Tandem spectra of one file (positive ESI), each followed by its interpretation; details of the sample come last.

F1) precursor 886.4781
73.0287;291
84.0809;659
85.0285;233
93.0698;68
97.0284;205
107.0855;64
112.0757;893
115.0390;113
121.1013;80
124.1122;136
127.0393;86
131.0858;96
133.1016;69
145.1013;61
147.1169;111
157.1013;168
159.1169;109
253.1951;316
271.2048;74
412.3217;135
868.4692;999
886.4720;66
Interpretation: Assigned ions: 868.4692 C44H70NO16+, 253.1951 C19H25+, 73.0287 C3H5O2+. Tentative composition C44H72NO17+. RT = 494 s

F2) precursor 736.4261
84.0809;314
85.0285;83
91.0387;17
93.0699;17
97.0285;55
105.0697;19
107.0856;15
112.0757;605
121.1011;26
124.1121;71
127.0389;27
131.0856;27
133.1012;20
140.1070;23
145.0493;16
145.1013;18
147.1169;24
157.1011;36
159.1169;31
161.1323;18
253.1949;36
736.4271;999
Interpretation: Tentative composition C39H62NO12+. A better scan would help confirm this. RT = 494 s

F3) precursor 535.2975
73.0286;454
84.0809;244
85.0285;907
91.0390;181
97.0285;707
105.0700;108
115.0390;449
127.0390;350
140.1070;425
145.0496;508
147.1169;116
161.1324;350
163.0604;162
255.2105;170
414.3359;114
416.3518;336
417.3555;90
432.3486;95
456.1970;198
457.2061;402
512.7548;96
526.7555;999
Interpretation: Low-mass fragments fit 145.0496 C6H9O4+, 97.0285 C5H5O2+, 85.0285 C4H5O2+. RT = 503 s

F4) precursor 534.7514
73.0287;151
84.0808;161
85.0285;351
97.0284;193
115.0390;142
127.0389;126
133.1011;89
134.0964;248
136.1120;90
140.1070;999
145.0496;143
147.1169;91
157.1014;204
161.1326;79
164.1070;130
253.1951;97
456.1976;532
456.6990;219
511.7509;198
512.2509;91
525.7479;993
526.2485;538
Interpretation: Low-mass fragments fit 140.1070 C8H14NO+, 134.0964 C9H12N+, 85.0285 C4H5O2+. RT = 508 s

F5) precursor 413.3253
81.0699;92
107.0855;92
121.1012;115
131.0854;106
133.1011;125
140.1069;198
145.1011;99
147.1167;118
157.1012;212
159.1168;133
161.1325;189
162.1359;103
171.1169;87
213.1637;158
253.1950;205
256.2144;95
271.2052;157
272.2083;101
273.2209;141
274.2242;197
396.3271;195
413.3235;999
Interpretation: Low-mass fragments fit 161.1325 C12H17+, 157.1012 C12H13+, 140.1069 C8H14NO+. RT = 510 s

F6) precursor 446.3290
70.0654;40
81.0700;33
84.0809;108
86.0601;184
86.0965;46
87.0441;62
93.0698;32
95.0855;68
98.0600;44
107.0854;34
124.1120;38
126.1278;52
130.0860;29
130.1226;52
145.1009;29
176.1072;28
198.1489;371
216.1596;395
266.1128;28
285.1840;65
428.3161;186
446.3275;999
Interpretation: Low-mass fragments fit 95.0855 C7H11+, 86.0601 C4H8NO+, 84.0809 C5H10N+. RT = 538 s

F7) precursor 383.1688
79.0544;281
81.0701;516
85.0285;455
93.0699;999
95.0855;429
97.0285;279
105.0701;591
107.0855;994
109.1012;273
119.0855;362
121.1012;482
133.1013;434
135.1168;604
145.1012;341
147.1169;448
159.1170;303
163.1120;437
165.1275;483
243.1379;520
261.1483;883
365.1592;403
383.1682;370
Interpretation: Tentative composition C19H27O8+. A better scan would help confirm this. RT = 561 s

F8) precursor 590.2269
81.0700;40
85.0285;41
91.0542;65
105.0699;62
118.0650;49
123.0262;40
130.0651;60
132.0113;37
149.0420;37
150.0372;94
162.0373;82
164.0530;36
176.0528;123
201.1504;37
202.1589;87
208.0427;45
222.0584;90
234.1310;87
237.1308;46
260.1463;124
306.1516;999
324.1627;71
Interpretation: Candidate ion formulas, none certain: C26H40NO12S+, score 0.10. Low-mass fragments fit 130.0651 C9H8N+, 105.0699 C8H9+, 91.0542 C7H7+. RT = 584 s

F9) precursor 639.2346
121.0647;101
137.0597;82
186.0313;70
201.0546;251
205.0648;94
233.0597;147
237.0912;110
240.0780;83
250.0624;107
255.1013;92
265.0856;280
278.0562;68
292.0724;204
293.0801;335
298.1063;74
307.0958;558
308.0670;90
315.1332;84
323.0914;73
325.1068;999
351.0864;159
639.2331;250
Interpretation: Fragment formulas: 325.1068 C19H17O5+, 307.0958 C19H15O4+. Likely Tribulusamide B, COc1cc(C2Oc3c(OC)cc(C=CC(=O)NCCc4ccc(O)cc4)cc3C2C(=O)NCC(=O)c2ccc(O)cc2)ccc1O (C36H34N2O9, [M+H]+). RT = 585 s.
Ranked candidates for C36H34N2O9 [M+H]+: 71% Tribulusamide B, COc1cc(C2Oc3c(OC)cc(C=CC(=O)NCCc4ccc(O)cc4)cc3C2C(=O)NCC(=O)c2ccc(O)cc2)ccc1O | 29% other

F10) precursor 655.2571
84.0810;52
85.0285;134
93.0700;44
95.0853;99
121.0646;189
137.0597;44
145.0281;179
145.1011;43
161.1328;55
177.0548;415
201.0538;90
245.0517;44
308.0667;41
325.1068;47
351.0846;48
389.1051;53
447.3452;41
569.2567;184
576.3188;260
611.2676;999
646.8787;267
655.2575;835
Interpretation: Ion C29H44NaO15+, likely [M+Na]+ of C29H44O15; structure open. A better scan would help confirm this. RT = 615 s

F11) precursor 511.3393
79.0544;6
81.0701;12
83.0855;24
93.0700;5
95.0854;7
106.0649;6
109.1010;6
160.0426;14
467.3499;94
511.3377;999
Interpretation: Peaks explained: 467.3499 C29H48NaO3+, 83.0855 C6H11+, 81.0701 C6H9+. Likely euscaphic acid, CC1CCC2(C(=O)O)CCC3(C)C(=CCC4C5(C)CC(O)C(O)C(C)(C)C5CCC43C)C2C1(C)O (C30H48O5, [M+Na]+). RT = 672 s.
Ranked candidates for C30H48O5 [M+Na]+: 75% euscaphic acid, CC1CCC2(C(=O)O)CCC3(C)C(=CCC4C5(C)CC(O)C(O)C(C)(C)C5CCC43C)C2C1(C)O | 7% Asiatic Acid, CC1CCC2(C(=O)O)CCC3(C)C(=CCC4C5(C)CC(O)C(O)C(C)(CO)C5CCC43C)C2C1C | 5% uncaric acid, CC1CCC2(C(=O)O)CCC3(C)C(=CCC4C5(C)CCC(O)C(C)(C)C5C(O)CC43C)C2C1(C)O | 13% other

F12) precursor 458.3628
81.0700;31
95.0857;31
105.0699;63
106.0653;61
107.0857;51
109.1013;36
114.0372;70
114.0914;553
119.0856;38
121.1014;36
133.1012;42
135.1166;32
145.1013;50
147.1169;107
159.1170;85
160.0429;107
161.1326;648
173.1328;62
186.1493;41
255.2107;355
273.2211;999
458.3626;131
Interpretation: Assigned ions: 273.2211 C19H29O+, 161.1326 C12H17+, 114.0914 C6H12NO+. [M+H]+ of C29H47NO3; a weak lead is CC(=O)N1CC(C)CCC12OC1CC3C4CCC5CC(O)CCC5(C)C4CCC3(C)C1C2C or something close to it. RT = 690 s.
Ranked candidates for C29H47NO3 [M+H]+: 33% CC(=O)N1CC(C)CCC12OC1CC3C4CCC5CC(O)CCC5(C)C4CCC3(C)C1C2C | 7% CC(=O)NCC(C)CCC1=C(C)C2C(CC3C4CCC5CC(O)CCC5(C)C4CCC32C)O1 | 6% CC(=O)OC1CCC2(C)C(CCC3C2CCC2(C)C3CC3OC4(CCC(C)CN4)C(C)C32)C1 | 54% other

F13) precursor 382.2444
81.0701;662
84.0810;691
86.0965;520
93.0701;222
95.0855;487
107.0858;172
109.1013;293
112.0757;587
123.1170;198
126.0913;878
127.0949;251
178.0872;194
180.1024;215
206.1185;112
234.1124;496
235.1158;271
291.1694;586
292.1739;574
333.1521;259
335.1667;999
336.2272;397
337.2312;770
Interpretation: Low-mass fragments fit 126.0913 C7H12NO+, 84.0810 C5H10N+, 81.0701 C6H9+. RT = 817 s

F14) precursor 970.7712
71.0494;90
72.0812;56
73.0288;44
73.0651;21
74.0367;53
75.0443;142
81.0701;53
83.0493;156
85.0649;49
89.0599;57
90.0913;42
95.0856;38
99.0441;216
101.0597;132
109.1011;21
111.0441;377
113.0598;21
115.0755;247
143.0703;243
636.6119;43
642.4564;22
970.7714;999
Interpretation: Low-mass fragments fit 143.0703 C7H11O3+, 115.0755 C6H11O2+, 111.0441 C6H7O2+. RT = 820 s

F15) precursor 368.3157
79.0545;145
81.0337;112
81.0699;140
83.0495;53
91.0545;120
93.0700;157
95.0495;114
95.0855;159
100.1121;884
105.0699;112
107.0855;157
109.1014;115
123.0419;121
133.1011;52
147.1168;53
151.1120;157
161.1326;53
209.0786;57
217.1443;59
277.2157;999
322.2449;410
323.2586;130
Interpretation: Tentative composition C22H42NO3+. This spectrum alone may not be enough to confirm it. RT = 827 s

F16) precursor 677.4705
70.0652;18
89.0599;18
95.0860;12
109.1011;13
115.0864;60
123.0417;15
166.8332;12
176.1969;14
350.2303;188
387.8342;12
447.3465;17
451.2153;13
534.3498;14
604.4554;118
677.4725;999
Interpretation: Low-mass fragments fit 115.0864 C5H11N2O+, 89.0599 C4H9O2+, 70.0652 C4H8N+. RT = 839 s

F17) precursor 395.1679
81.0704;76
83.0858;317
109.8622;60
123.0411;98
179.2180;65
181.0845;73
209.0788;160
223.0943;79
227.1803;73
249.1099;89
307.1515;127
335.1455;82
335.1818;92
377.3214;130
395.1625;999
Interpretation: Precursor loses C6H10O4 to 249.1099. Low-mass fragments fit 83.0858 C6H11+, 81.0704 C6H9+. RT = 885 s

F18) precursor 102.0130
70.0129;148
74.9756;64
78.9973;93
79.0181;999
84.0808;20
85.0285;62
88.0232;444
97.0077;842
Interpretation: No confident match or formula. RT = 945 s

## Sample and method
Source: Solanum lycopersicum
Acquired on: Q Exactive
Study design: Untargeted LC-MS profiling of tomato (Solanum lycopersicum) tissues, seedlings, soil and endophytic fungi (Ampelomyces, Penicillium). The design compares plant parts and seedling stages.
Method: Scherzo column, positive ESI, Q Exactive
Material: Roots
Extract: methanol-water (1:1)
Project: Tomato Endophyte Positive Mode
